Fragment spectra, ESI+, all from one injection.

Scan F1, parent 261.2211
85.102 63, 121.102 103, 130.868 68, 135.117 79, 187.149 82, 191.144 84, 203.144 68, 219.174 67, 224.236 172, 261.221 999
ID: Neutral losses: C3H6 to 219.174. Assigned ions: 191.144 C13H19O+, 121.102 C9H13+. Tentative composition C18H29O+. Retention time: 365 s.

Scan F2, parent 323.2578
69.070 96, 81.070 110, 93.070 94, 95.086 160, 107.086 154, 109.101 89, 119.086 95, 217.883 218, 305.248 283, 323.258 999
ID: Neutral losses: H2O to 305.248. C20H35O3+; most likely C20H34O3 as [M+H]+. No structure assigned. Likely class: Hydroxy acids and derivatives. Retention time: 371 s.
Ranked candidates for C20H34O3 [M+H]+: CCCc1oc(CCCCCCCCCCC(=O)O)c(C)c1C 0.19 | CCCCCc1oc(CCCCCCCCC(=O)O)c(C)c1C 0.10 | something else 0.71

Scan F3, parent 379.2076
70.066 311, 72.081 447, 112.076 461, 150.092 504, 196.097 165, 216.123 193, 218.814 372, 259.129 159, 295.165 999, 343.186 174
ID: Neutral losses: 2 H2O to 343.186. Main product ions: 150.092 C9H12NO+, 112.076 C6H10NO+, 72.081 C4H10N+. Tentative composition C16H31N2O8+. Retention time: 24 s.

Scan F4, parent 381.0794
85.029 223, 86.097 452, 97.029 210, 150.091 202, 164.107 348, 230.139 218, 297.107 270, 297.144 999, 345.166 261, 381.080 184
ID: Low-mass fragments fit 164.107 C10H14NO+, 150.091 C9H12NO+, 97.029 C5H5O2+, 86.097 C5H12N+, 85.029 C4H5O2+. Often a marker: 86.097 (leucine or isoleucine immonium); isomers are possible. Retention time: 17 s.

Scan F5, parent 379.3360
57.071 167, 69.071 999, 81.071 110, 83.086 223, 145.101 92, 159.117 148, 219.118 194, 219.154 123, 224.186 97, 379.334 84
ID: Tentatively Ergosterol, CC(C)C(C)C=CC(C)C1CCC2C3=CC=C4CC(O)CCC4(C)C3CCC21C (C28H44O, [M+H-H2O]+). Likely class: Steroids and steroid derivatives. Retention time: 423 s.
Ranked candidates for C28H44O [M+H-H2O]+: Ergosterol, CC(C)C(C)C=CC(C)C1CCC2C3=CC=C4CC(O)CCC4(C)C3CCC21C 0.69 | something else 0.31

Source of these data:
Listed for the study as a whole: Botrytis cinerea, Bacillus subtilis
Instrument: Q Exactive HF
Method: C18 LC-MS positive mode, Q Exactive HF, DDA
Title: Botrytis-Bacillus - Interaction
Tags: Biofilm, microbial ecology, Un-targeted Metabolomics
